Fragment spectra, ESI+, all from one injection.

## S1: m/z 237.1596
major (over 20%) at m/z 72.0810 [C4H10N+ (loss of C9H11NO2)],107.0491 [C7H7O+ (loss of C6H14N2O)],120.0808 [C8H10N+ (loss of C5H11NO2)],220.1332 [C13H18NO2+ (loss of NH3)],237.1593 [precursor].
moderate (5 to 20%) at m/z 86.0966 [C5H12N+ (loss of C8H9NO2)],121.0839,132.0811 [C9H10N+ (loss of C4H11NO2)],149.0597 [C9H9O2+ (loss of C4H12N2)],178.0862 [C10H12NO2+ (loss of C3H9N)],192.1018 [C11H14NO2+ (loss of C2H7N)],213.9226,219.1128.
minor (up to 5%) at m/z 84.0810 [C5H10N+ (loss of C8H11NO2)],129.1022,174.0913,186.9673,221.1367.
Result: Tentatively N-(4-aminobutyl)-3-(4-hydroxyphenyl)propanimidic acid, NCCCCNC(=O)CCc1ccc(O)cc1 (C13H20N2O2, [M+H]+). Elutes at 36 s.
Chance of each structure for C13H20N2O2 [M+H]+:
N-(4-aminobutyl)-3-(4-hydroxyphenyl)propanimidic acid, NCCCCNC(=O)CCc1ccc(O)cc1 (63%)
N-(4-aminobutyl)-3-(2-hydroxyphenyl)propanamide, NCCCCNC(=O)CCc1ccccc1O (5%)
other (32%)

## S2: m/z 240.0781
major (over 20%) at m/z 125.0153 [C7H6Cl+ (loss of C5H9NO2)],142.0779 [C11H10+•],151.0310 [C9H8Cl+ (loss of C3H7NO2)],177.0462 [C11H10Cl+ (loss of CH5NO2)],179.0260 [C10H8ClO+ (loss of C2H7NO)],195.0567 [C11H12ClO+ (loss of CH3NO)],205.0418 [C12H10ClO+ (loss of H2O + NH3)],222.0674 [C12H13ClNO+ (loss of H2O)],240.0784 [precursor].
moderate (5 to 20%) at m/z 67.0546 [C5H7+ (loss of C7H8ClNO2)],111.0439 [C6H7O2+ (loss of C6H8ClN)],138.9946 [C7H4ClO+ (loss of C5H11NO)],140.0340,154.0499,179.0623 [C11H12Cl+ (loss of CH3NO2)],194.0743,194.9438,223.0522 [C12H12ClO2+ (loss of NH3)].
Result: Tentatively Hydroxynorketamine, NC1(c2ccccc2Cl)CCCC(O)C1=O (C12H14ClNO2, [M+H]+). Elutes at 36 s.
Chance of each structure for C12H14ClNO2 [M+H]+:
Hydroxynorketamine, NC1(c2ccccc2Cl)CCCC(O)C1=O (70%)
2-amino-2-(2-chlorophenyl)-5-hydroxycyclohexan-1-one, NC1(c2ccccc2Cl)CCC(O)CC1=O (5%)
other (25%)

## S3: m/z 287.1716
major (over 20%) at m/z 158.0925 [C6H12N3O2+ (loss of C6H11NO2)].
moderate (5 to 20%) at m/z 72.0811 [C4H10N+],84.0808 [C5H10N+],86.0966 [C5H12N+],87.0441 [C4H7O2+],102.0550 [C4H8NO2+ (loss of C8H15N3O2)],116.0706 [C5H10NO2+ (loss of C7H13N3O2)],129.0654 [C5H9N2O2+ (loss of C7H14N2O2)],130.0862 [C6H12NO2+ (loss of C6H11N3O2)].
minor (up to 5%) at m/z 70.0655 [C4H8N+],84.0445,86.0603,129.1019,147.1127,159.0962,159.1131,185.1654 [C10H21N2O+ (loss of C2H2N2O3)],213.1603.
Result: Ion formula probably C12H23N4O4+. This ion alone may not settle the call. Elutes at 37 s.

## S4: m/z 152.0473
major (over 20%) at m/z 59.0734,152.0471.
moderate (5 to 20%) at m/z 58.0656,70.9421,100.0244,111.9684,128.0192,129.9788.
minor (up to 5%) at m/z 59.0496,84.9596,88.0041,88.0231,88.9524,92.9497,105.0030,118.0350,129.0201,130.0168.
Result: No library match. No confident formula. By mass alone: 59.0496 C3H7O+, 58.0656 C3H8N+. Elutes at 37 s.

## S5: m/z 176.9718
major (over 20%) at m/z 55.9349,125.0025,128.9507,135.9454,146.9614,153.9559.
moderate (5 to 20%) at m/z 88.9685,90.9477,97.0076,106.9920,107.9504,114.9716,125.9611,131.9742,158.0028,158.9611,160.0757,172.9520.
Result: Likely inorganic or metal-containing ion. Elutes at 39 s.

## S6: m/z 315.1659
major (over 20%) at m/z 114.0662 [C4H8N3O+],149.0596 [C9H9O2+ (loss of C4H14N4O3)].
moderate (5 to 20%) at m/z 70.0654 [C4H8N+],86.0964 [C5H12N+],105.0333 [C7H5O+],116.0705,166.0608 [C7H8N3O2+ (loss of C6H15NO3)],315.1637 [precursor].
minor (up to 5%) at m/z 84.0807 [C5H10N+],84.9603,86.0601,110.0710,110.1264,156.0768 [C6H10N3O2+ (loss of C7H13NO3)],173.1282,232.9297,294.0584.
Result: C13H23N4O5+; most likely C13H22N4O5 as [M+H]+. No structure assigned. Elutes at 39 s.

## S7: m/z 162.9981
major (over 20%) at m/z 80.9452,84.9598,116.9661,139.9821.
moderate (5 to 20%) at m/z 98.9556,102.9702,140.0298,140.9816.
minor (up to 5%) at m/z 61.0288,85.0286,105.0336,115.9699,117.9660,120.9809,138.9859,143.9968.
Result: Likely inorganic or metal-containing ion. Elutes at 39 s.

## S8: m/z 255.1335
major (over 20%) at m/z 84.0808 [C5H10N+ (loss of C7H9NO4)],84.9598,148.1121 [C10H14N+ (loss of C2H5NO4)],175.1230 [C11H15N2+ (loss of CH4O4)],213.9234,232.9276,250.9390.
moderate (5 to 20%) at m/z 82.0652 [C5H8N+ (loss of C7H11NO4)],140.0343 [C6H6NO3+ (loss of C6H13NO)],158.0970 [C11H12N+ (loss of CH7NO4)],158.9275,176.9380,204.9335,222.9435,237.1230 [C12H17N2O3+ (loss of H2O)],255.1336 [precursor].
minor (up to 5%) at m/z 130.0863 [C6H12NO2+ (loss of C6H7NO2)],186.9680.
Result: Ion formula probably C12H19N2O4+. This scan alone may not settle the call. Elutes at 40 s.
Chance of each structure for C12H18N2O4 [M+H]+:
Furosine, NC(CCCCNCC(=O)c1ccco1)C(=O)O (6%)
Pyridosine, Cc1cc(=O)c(O)cn1CCCCC(N)C(=O)O (4%)
other (90%)

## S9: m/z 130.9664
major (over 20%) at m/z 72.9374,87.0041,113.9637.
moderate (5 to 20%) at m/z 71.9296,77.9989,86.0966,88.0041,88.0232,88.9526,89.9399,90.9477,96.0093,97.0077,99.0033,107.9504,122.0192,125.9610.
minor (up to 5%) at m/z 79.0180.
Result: Reads as iron adduct ion (FeC2H5NO2+). Elutes at 40 s.

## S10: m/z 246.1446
major (over 20%) at m/z 86.0965 [C5H12N+ (loss of C5H8N2O4)],87.0554 [C3H7N2O+ (loss of C7H13NO3)],132.1019 [C6H14NO2+ (loss of C4H6N2O2)].
moderate (5 to 20%) at m/z 70.0655 [C4H8N+ (loss of C6H12N2O4)],88.0396 [C3H6NO2+ (loss of C7H14N2O2)],115.0504 [C4H7N2O2+ (loss of C6H13NO2)],121.0650 [C8H9O+ (loss of C2H11N3O3)],143.1181 [C7H15N2O+ (loss of C3H5NO3)],189.1234 [C8H17N2O3+ (loss of C2H3NO)],201.1232 [C9H17N2O3+ (loss of CH3NO)].
minor (up to 5%) at m/z 72.0809,84.0808,118.0856,120.0809,126.0550,166.0863,187.1079,212.0929.
Result: [M+H]+ of C10H19N3O4; a weak lead is Gly-Gly-Leu, CC(C)CC(NC(=O)CNC(=O)CN)C(=O)O or something close to it. Likely class: Carboxylic acids and derivatives. Elutes at 41 s.
Chance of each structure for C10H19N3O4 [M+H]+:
Gly-Gly-Leu, CC(C)CC(NC(=O)CNC(=O)CN)C(=O)O (60%)
Gly-Gly-Ile, CCC(C)C(NC(=O)CNC(=O)CN)C(=O)O (4%)
other (36%)

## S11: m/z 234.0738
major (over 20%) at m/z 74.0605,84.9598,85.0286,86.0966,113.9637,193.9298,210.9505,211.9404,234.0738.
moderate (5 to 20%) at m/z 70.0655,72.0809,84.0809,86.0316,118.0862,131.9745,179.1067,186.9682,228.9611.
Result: Ion formula probably C10H13NNaO4+. This ion alone may not settle the call. Elutes at 41 s.

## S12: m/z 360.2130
major (over 20%) at m/z 72.0811 [C4H10N+],86.0965 [C5H12N+],185.1650 [C10H21N2O+ (loss of C6H9NO5)],213.1591 [C11H21N2O2+ (loss of C5H9NO4)].
moderate (5 to 20%) at m/z 70.0653 [C4H8N+],84.0810 [C5H10N+],129.1020 [C6H13N2O+],140.0683,148.0604 [C5H10NO4+],199.1797 [C11H23N2O+ (loss of C5H7NO5)],261.1440 [C11H21N2O5+ (loss of C5H9NO)].
minor (up to 5%) at m/z 74.0600,86.0597 [C4H8NO+],92.0747,207.7892,237.2841,263.8181,349.0159.
Result: [M+H]+ of C16H29N3O6; a weak lead is Leu-Val-Glu, CC(C)CC(N)C(=O)NC(C(=O)NC(CCC(=O)O)C(=O)O)C(C)C or something close to it. Likely class: Polypeptides. Elutes at 41 s.
Chance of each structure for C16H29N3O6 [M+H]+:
Leu-Val-Glu, CC(C)CC(N)C(=O)NC(C(=O)NC(CCC(=O)O)C(=O)O)C(C)C (8%)
Val-Leu-Glu, CC(C)CC(NC(=O)C(N)C(C)C)C(=O)NC(CCC(=O)O)C(=O)O (6%)
other (86%)

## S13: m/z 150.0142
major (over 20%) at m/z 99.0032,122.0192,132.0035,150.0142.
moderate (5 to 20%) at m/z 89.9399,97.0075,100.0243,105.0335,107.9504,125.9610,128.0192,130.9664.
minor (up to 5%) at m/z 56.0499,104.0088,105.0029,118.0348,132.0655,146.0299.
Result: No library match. No confident formula. Losses from the precursor: H2O to 132.0035, CO to 122.0192. Elutes at 42 s.

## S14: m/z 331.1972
major (over 20%) at m/z 72.0810 [C4H10N+],86.0965 [C5H12N+],149.0597 [C9H9O2+ (loss of C5H18N4O3)],185.1650 [C10H21N2O+ (loss of C4H6N2O4)],186.1238 [C8H16N3O2+ (loss of C6H11NO3)].
moderate (5 to 20%) at m/z 70.0654 [C4H8N+],87.0555 [C3H7N2O+],127.0867 [C6H11N2O+],141.1025 [C7H13N2O+ (loss of C7H14N2O4)],152.0705 [C8H10NO2+ (loss of C6H17N3O3)],169.0974 [C8H13N2O2+ (loss of C6H14N2O3)],214.1187 [C9H16N3O3+ (loss of C5H11NO2)],297.1436,308.8983.
minor (up to 5%) at m/z 84.0445,84.0808 [C5H10N+],118.0863,215.1403.
Result: [M+H]+ of C14H26N4O5; a weak lead is Asn-Val-Val, CC(C)C(NC(=O)C(NC(=O)C(N)CC(N)=O)C(C)C)C(=O)O or something close to it. Likely class: Polypeptides. Elutes at 43 s.
Chance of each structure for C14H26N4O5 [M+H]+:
Asn-Val-Val, CC(C)C(NC(=O)C(NC(=O)C(N)CC(N)=O)C(C)C)C(=O)O (37%)
other (63%)

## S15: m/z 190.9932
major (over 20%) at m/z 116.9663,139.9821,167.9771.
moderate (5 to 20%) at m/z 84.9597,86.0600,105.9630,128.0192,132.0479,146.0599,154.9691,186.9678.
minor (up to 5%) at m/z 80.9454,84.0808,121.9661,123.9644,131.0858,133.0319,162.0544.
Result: Likely inorganic or metal-containing ion. Elutes at 43 s.

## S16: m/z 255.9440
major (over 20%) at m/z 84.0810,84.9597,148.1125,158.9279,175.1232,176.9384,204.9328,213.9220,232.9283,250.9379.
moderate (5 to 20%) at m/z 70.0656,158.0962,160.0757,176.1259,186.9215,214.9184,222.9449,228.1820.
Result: Likely inorganic or metal-containing ion. This scan alone may not settle the call. Elutes at 44 s.

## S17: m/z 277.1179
major (over 20%) at m/z 118.0861 [C5H12NO2+ (loss of C9H5NO2)],185.1068 [C12H13N2+ (loss of C2H4O4)],197.8905,213.9227,231.1123 [C13H15N2O2+ (loss of CH2O2)],253.8798,277.1176 [precursor].
moderate (5 to 20%) at m/z 70.0656 [C4H8N+],71.0453,84.0809 [C5H10N+ (loss of C9H7NO4)],86.0966 [C5H12N+ (loss of C9H5NO4)],100.0753 [C5H10NO+ (loss of C9H7NO3)],120.0804 [C8H10N+ (loss of C6H7NO4)],132.1026,180.8873,215.9017,235.1682,259.1080 [C14H15N2O3+ (loss of H2O)].
Result: Ion formula probably C14H17N2O4+. This ion alone may not settle the call. Elutes at 44 s.

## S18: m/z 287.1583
major (over 20%) at m/z 84.0809 [C5H10N+],116.0708 [C5H10NO2+ (loss of C8H13NO3)],130.0865 [C6H12NO2+ (loss of C7H11NO3)],147.1127 [C6H15N2O2+ (loss of C7H8O3)],158.0923.
moderate (5 to 20%) at m/z 70.0652 [C4H8N+],72.0811 [C4H10N+],84.0445 [C4H6NO+],86.0967 [C5H12N+],102.0549 [C4H8NO2+ (loss of C9H15NO3)],120.0805 [C8H10N+ (loss of C5H13NO5)],129.1022 [C6H13N2O+ (loss of C7H10O4)],196.1073,208.8826,226.8940,246.9021,264.8714.
Result: Ion formula probably C13H23N2O5+. Elutes at 45 s.

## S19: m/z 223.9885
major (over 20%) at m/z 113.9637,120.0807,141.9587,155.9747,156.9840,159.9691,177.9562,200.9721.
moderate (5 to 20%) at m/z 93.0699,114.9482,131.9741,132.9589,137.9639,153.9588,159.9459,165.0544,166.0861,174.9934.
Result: Likely inorganic or metal-containing ion. Elutes at 46 s.

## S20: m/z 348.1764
major (over 20%) at m/z 60.0448 [C2H6NO+],86.0964 [C5H12N+],126.0551 [C6H8NO2+],132.1018 [C6H14NO2+],154.0501 [C7H8NO3+ (loss of C7H18N2O4)],171.0768 [C7H11N2O3+ (loss of C7H15NO4)],189.0863 [C7H13N2O4+ (loss of C7H13NO3)],217.0824 [C8H13N2O5+ (loss of C6H13NO2)].
moderate (5 to 20%) at m/z 61.9025,74.0604 [C3H8NO+],84.0444 [C4H6NO+],144.0659 [C6H10NO3+],153.0646,175.1186,201.1247,221.0433,243.1362,292.1551.
Result: [M+H]+ of C14H25N3O7; a weak lead is Ser-Glu-Ile, CCC(C)C(NC(=O)C(CCC(=O)O)NC(=O)C(N)CO)C(=O)O or something close to it. Elutes at 47 s.
Chance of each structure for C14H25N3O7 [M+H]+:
Ser-Glu-Leu, CC(C)CC(NC(=O)C(CCC(=O)O)NC(=O)C(N)CO)C(=O)O (24%)
Ser-Glu-Ile, CCC(C)C(NC(=O)C(CCC(=O)O)NC(=O)C(N)CO)C(=O)O (7%)
other (69%)

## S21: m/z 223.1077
major (over 20%) at m/z 120.0807 [C8H10N+ (loss of C3H5NO3)],155.9748,166.0863 [C9H12NO2+ (loss of C2H3NO)],177.1023 [C10H13N2O+ (loss of CH2O2)].
moderate (5 to 20%) at m/z 113.9638,134.0599 [C8H8NO+ (loss of C3H7NO2)],141.9587,156.9830,159.9692,176.9811,177.9562,200.9722.
minor (up to 5%) at m/z 119.0491,121.0843,131.9743,137.9644,174.9928,204.0770.
Result: Likely Glycyl-phenylalanine, NCC(=O)NC(Cc1ccccc1)C(=O)O or a close isomer (C11H14N2O3, [M+H]+). Likely class: Carboxylic acids and derivatives. Elutes at 48 s.
Chance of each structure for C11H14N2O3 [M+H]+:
Glycyl-phenylalanine, NCC(=O)NC(Cc1ccccc1)C(=O)O (87%)
other (13%)

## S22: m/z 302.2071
major (over 20%) at m/z 72.0810 [C4H10N+],86.0965 [C5H12N+],185.1650 [C10H21N2O+ (loss of C4H7NO3)],213.1596 [C11H21N2O2+ (loss of C3H7NO2)].
moderate (5 to 20%) at m/z 70.0654 [C4H8N+],84.0808 [C5H10N+],102.0913 [C5H12NO+],116.0707 [C5H10NO2+ (loss of C9H18N2O2)],203.1396 [C9H19N2O3+ (loss of C5H9NO)].
minor (up to 5%) at m/z 87.0995,104.8462.
Result: [M+H]+ of C14H27N3O4; a weak lead is Ile-Val-Ala, CCC(C)C(N)C(=O)NC(C(=O)NC(C)C(=O)O)C(C)C or something close to it. Likely class: Polypeptides. Elutes at 48 s.
Chance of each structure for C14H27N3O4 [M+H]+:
Ile-Val-Ala, CCC(C)C(N)C(=O)NC(C(=O)NC(C)C(=O)O)C(C)C (24%)
Val-Ile-Ala, CCC(C)C(NC(=O)C(N)C(C)C)C(=O)NC(C)C(=O)O (4%)
Leu-Val-Ala, CC(C)CC(N)C(=O)NC(C(=O)NC(C)C(=O)O)C(C)C (3%)
other (69%)

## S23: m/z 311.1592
major (over 20%) at m/z 84.0808 [C5H10N+],140.0706 [C7H10NO2+ (loss of C8H13NO3)],311.1594 [precursor].
moderate (5 to 20%) at m/z 70.0653 [C4H8N+],86.0965 [C5H12N+],130.0865 [C6H12NO2+ (loss of C9H11NO3)],288.9273.
minor (up to 5%) at m/z 60.0448 [C2H6NO+],116.0706 [C5H10NO2+ (loss of C10H13NO3)],154.0862 [C8H12NO2+ (loss of C7H11NO3)],156.0108,156.0769,231.2908.
Result: Ion formula probably C15H23N2O5+. Elutes at 49 s.

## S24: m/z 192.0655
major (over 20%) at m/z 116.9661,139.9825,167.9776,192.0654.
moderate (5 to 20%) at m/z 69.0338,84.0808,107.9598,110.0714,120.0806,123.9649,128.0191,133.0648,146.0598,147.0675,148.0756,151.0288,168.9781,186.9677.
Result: Ion formula probably C10H10NO3+. This spectrum alone may not be enough to confirm it. Elutes at 50 s.

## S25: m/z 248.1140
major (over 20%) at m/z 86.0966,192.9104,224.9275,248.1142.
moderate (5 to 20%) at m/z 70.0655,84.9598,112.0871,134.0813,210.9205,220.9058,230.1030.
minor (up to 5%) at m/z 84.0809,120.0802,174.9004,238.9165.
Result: Ion formula probably C10H18NO6+. This scan alone may not settle the call. Elutes at 50 s.

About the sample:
Sample origin: Mus musculus
Mass spectrometer: Q Exactive
Preparation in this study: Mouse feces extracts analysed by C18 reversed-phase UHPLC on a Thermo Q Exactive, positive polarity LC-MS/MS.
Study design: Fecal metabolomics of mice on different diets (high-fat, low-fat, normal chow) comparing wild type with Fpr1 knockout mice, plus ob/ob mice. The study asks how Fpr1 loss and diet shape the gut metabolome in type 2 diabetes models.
Material: feces
Genotype: Fpr1 knockout
Medium: normal chow diet
Title: SEED - Fpr1
